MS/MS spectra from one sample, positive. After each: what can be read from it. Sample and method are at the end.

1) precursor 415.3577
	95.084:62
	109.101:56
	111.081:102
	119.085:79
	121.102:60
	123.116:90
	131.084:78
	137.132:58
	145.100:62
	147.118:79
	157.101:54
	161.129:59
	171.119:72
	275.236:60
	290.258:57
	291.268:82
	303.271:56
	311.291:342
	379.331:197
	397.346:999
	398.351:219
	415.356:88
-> Ion formula probably C28H47O2+. A better scan would help confirm this. (p = 0.61). Observed at 6.9 min.
Chance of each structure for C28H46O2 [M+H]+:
- CC(C)=CCCC(C)CCCC(C)CCCC1(C)CCc2cc(O)c(C)c(C)c2O1, p=15%
- CC(C)=CCCC(C)CCCC(C)CCCC1(C)CCc2c(C)c(O)cc(C)c2O1, p=7%
- not listed, p=78%
Fragment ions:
- m/z 415.356 C28H47O2+ (precursor)
- m/z 397.346 C28H45O+ (loss of H2O)
- m/z 291.268 C20H35O+
- m/z 275.236 C19H31O+
- m/z 157.101 C12H13+
- m/z 145.100 C11H13+
- m/z 137.132 C10H17+
- m/z 123.116 C9H15+
- m/z 119.085 C9H11+
- m/z 111.081 C7H11O+
- m/z 109.101 C8H13+

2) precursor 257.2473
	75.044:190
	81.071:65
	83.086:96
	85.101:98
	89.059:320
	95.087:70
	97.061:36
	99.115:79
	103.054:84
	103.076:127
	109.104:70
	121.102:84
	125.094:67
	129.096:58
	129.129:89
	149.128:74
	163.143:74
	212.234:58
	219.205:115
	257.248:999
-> Likely formula C16H32O2 ([M+H]+, ion C16H33O2+). Likely class: Fatty Acyls. (p = 0.87). Observed at 6.5 min.
Chance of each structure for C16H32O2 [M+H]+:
- Methyl pentadecanoate, CCCCCCCCCCCCCCC(=O)OC, p=28%
- Palmitic acid, CCCCCCCCCCCCCCCC(=O)O, p=4%
- not listed, p=68%
Fragment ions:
- m/z 257.248 C16H33O2+ (precursor)
- m/z 121.102 C9H13+
- m/z 103.076 C5H11O2+
- m/z 85.101 C6H13+
- m/z 83.086 C6H11+
- m/z 81.071 C6H9+
- m/z 75.044 C3H7O2+

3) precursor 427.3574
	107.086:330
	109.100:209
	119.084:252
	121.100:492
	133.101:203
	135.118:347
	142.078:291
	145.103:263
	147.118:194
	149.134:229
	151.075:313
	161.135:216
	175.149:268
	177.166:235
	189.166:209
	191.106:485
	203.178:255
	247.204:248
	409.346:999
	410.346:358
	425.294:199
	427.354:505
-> Mass differences fit H2O to 409.346. Small ions: 133.101 C10H13+, 109.100 C8H13+. Observed at 6.6 min.

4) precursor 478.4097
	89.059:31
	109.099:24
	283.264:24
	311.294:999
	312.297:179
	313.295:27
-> Composition C26H56NO6+; not identified further. Some main peaks are unassigned, so the spectrum may be mixed. Observed at 6.8 min.

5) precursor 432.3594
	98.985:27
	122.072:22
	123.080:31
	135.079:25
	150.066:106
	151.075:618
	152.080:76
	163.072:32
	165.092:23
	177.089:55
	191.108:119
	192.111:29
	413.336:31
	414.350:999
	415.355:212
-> Mass differences fit H2O to 414.350. Tentative formulas, best first: C24H51NO3P+, score 0.44. Observed at 6.7 min.

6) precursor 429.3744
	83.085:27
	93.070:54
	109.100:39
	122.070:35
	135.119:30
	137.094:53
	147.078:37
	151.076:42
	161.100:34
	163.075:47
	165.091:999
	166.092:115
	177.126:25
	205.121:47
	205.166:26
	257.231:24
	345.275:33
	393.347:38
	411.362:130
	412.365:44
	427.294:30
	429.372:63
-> Small ions: 165.091 C10H13O2+, 93.070 C7H9+. Observed at 7.0 min.

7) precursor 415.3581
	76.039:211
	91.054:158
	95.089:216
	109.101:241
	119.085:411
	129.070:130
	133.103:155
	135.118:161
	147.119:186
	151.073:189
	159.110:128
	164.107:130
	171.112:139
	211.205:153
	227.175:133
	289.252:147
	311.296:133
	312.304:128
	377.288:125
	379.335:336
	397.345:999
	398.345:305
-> Ion formula probably C28H47O2+. A better scan would help confirm this. Observed at 7.0 min.

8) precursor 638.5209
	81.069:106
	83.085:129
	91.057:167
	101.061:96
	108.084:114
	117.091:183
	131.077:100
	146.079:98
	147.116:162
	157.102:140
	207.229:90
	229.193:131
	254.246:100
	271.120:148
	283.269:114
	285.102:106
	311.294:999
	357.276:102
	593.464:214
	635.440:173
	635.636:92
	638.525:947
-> Mass differences fit C2H7N to 593.464. Small ions: 147.116 C11H15+, 117.091 C6H13O2+, 83.085 C6H11+. Observed at 6.5 min.

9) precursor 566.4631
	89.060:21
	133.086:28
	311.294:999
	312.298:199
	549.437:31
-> Likely CCCCCCCCCCCCCCCCCC(=O)OCCOCCOCCOCCOCCOCCO or a close isomer (C30H60O8, [M+NH4]+). Likely class: Fatty Acyls. (p = 0.72). Observed at 6.5 min.
Chance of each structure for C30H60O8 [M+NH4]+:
- CCCCCCCCCCCCCCCCCC(=O)OCCOCCOCCOCCOCCOCCO, p=72%
- not listed, p=28%
Fragment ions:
- m/z 311.294 C20H39O2+

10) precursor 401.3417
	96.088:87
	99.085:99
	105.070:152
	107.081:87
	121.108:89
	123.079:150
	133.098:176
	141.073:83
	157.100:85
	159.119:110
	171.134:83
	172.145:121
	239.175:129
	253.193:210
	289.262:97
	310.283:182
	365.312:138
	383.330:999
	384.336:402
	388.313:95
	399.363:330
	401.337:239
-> Likely formula C27H44O2 ([M+H]+, ion C27H45O2+). Observed at 6.5 min.

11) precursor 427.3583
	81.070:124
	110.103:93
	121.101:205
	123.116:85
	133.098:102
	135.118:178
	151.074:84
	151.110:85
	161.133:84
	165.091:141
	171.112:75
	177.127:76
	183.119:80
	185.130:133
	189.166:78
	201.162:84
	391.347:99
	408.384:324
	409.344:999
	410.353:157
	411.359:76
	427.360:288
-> Composition C29H47O2+; not identified further. A better scan would help confirm this. Observed at 6.6 min.

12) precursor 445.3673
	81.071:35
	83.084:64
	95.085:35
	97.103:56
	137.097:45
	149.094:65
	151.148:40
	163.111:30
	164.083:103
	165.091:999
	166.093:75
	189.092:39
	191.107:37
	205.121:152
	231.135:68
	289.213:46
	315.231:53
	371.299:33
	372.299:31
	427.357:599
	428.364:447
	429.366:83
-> Likely formula C29H48O3 ([M+H]+, ion C29H49O3+). Likely class: Prenol lipids. (p = 0.84). Observed at 7.0 min.
Chance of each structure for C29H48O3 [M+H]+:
- Cc1c(C)c2c(c(C)c1O)CC(=O)C(C)(CCCC(C)CCCC(C)CCCC(C)C)O2, p=4%
- Cc1c(C)c2c(c(C)c1O)CCC(C)(CCCC(C)CCCC(C)CCCC(C)C=O)O2 (in silico), p=3%
- Cc1c(C)c2c(c(C)c1O)CCC(C)(CCCC(C)CCCC(C)CCCC1(C)CO1)O2 (in silico), p=3%
- not listed, p=90%
Fragment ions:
- m/z 428.364 C29H48O2+•
- m/z 427.357 C29H47O2+ (loss of H2O)
- m/z 315.231 C21H31O2+
- m/z 165.091 C10H13O2+
- m/z 164.083 C10H12O2+•
- m/z 151.148 C11H19+

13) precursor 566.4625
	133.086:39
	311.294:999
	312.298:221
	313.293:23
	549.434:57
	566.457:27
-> Likely CCCCCCCCCCCCCCCCCC(=O)OCCOCCOCCOCCOCCOCCO or a close isomer (C30H60O8, [M+NH4]+). Likely class: Fatty Acyls. (p = 0.71). Observed at 6.6 min.
Chance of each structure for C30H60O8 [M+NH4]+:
- CCCCCCCCCCCCCCCCCC(=O)OCCOCCOCCOCCOCCOCCO, p=71%
- not listed, p=29%
Fragment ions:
- m/z 566.457 C30H64NO8+ (precursor)
- m/z 549.434 C30H61O8+ (loss of NH3)
- m/z 311.294 C20H39O2+

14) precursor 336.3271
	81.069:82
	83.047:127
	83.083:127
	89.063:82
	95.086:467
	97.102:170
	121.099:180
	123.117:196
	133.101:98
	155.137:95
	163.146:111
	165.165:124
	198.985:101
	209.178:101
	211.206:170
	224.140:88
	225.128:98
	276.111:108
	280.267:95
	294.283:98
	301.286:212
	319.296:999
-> Composition C22H42NO+; not identified further. A better scan would help confirm this. Observed at 6.9 min.

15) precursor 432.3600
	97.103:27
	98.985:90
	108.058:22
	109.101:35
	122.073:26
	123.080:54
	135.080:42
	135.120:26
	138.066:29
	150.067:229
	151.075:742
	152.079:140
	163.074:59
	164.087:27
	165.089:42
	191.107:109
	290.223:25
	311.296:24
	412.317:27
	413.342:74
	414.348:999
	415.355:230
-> Tentative formulas, best first: C24H51NO3P+, score 0.18. Observed at 6.7 min.

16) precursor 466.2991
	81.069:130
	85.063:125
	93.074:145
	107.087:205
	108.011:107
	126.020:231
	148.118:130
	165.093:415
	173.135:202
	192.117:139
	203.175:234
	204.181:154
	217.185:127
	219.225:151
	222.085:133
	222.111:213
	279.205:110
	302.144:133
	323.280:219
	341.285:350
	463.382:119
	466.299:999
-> Ion formula probably C26H44NO4S+. A better scan would help confirm this. Observed at 6.8 min.

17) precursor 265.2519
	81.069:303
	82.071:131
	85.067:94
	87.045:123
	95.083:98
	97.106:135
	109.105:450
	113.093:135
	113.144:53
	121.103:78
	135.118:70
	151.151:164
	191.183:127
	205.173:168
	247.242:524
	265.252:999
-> Composition C18H33O+; not identified further. Possibly formed in the source. Observed at 6.7 min.

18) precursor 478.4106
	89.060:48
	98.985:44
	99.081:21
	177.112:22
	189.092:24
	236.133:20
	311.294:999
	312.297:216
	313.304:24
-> Composition C26H56NO6+; not identified further. Some main peaks are unassigned, so the spectrum may be mixed. Observed at 6.8 min.

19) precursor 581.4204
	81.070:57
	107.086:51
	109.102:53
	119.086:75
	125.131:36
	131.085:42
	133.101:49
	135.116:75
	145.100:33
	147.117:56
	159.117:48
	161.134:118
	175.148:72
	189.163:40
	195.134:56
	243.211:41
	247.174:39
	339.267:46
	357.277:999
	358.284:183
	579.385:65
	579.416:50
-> Likely formula C37H56O5 ([M+H]+, ion C37H57O5+). (p = 0.78). Observed at 6.9 min.
Chance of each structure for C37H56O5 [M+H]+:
- CC(C)Cc1ccc(C(C)C(=O)OC2CCC3(C)C(CCC4C3CC(O)C3(C)C(C(C)CCC(=O)O)CCC43)C2)cc1 (in silico), p=11%
- CC(C)Cc1ccc(C(C)C(=O)OC2CCC3(C)C(C2)CC(O)C2C3CCC3(C)C(C(C)CCC(=O)O)CCC23)cc1 (in silico), p=3%
- not listed, p=86%
Fragment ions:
- m/z 357.277 C24H37O2+
- m/z 339.267 C24H35O+
- m/z 243.211 C18H27+
- m/z 189.163 C14H21+
- m/z 175.148 C13H19+
- m/z 159.117 C12H15+
- m/z 147.117 C11H15+
- m/z 135.116 C10H15+
- m/z 133.101 C10H13+
- m/z 131.085 C10H11+
- m/z 119.086 C9H11+
- m/z 109.102 C8H13+
- m/z 107.086 C8H11+
- m/z 81.070 C6H9+

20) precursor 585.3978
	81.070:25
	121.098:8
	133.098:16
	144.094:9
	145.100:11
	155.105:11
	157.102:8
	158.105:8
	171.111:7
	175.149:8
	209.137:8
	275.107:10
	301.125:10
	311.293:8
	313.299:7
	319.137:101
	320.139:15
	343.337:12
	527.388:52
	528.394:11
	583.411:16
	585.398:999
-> Tentatively CCCCCCCCCCCCCCCCCC(=O)OCCOCCOCCOCCOCCOCC(=O)O or a related isomer (C30H58O9, [M+Na]+). Likely class: Carboxylic acids and derivatives. A better scan would help confirm this. (p = 0.66). Observed at 6.5 min.
Chance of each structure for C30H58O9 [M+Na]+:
- CCCCCCCCCCCCCCCCCC(=O)OCCOCCOCCOCCOCCOCC(=O)O, p=66%
- not listed, p=34%
Fragment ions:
- m/z 585.398 C30H58NaO9+ (precursor)
- m/z 319.137 C14H23O8+
- m/z 301.125 C12H22NaO7+
- m/z 175.149 C13H19+
- m/z 157.102 C12H13+
- m/z 81.070 C6H9+

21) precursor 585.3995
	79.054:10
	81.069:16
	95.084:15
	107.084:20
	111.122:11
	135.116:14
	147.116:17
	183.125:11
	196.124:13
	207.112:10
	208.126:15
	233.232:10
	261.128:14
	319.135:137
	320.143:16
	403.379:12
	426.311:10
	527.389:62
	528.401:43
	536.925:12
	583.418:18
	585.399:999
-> Tentatively CCCCCCCCCCCCCCCCCC(=O)OCCOCCOCCOCCOCCOCC(=O)O or a related isomer (C30H58O9, [M+Na]+). A better scan would help confirm this. (p = 0.64). Observed at 6.5 min.
Chance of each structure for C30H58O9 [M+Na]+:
- CCCCCCCCCCCCCCCCCC(=O)OCCOCCOCCOCCOCCOCC(=O)O, p=64%
- not listed, p=36%
Fragment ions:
- m/z 585.399 C30H58NaO9+ (precursor)
- m/z 403.379 C24H51O4+
- m/z 319.135 C12H24NaO8+
- m/z 147.116 C11H15+
- m/z 135.116 C10H15+
- m/z 81.069 C6H9+
- m/z 79.054 C6H7+

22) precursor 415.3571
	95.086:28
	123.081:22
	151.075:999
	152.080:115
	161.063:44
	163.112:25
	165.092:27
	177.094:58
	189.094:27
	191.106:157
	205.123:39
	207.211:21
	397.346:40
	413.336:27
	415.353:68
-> Ion formula probably C28H47O2+. A better scan would help confirm this. (p = 0.86). Observed at 6.7 min.
Chance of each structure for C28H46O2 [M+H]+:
- dehydro-gamma-tocopherol, Cc1c(O)cc2c(c1C)OC(C)(CCCC(C)CCCC(C)CCCC(C)C)C=C2, p=11%
- CC(C)=CCCC(C)CCCC(C)CCCC1(C)CCc2cc(O)c(C)c(C)c2O1, p=7%
- CC(=CCCC(C)CCCC1(C)CCc2cc(O)c(C)c(C)c2O1)CCCC(C)C, p=6%
- Cc1cc(O)c(C)c2c1OC(C)(CCCC(C)CCCC(C)CCCC(C)C)C=C2, p=6%
- CC(=CCCC(C)CCCC1(C)CCc2c(C)c(O)cc(C)c2O1)CCCC(C)C, p=5%
- not listed, p=65%
Fragment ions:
- m/z 415.353 C28H47O2+ (precursor)
- m/z 191.106 C12H15O2+
- m/z 151.075 C9H11O2+

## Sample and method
Sample origin: Homo sapiens
Mass spectrometer: maXis
Extract: 90% ethanol
Material: feces (swab extract)
Dataset: AMG 500 09202016
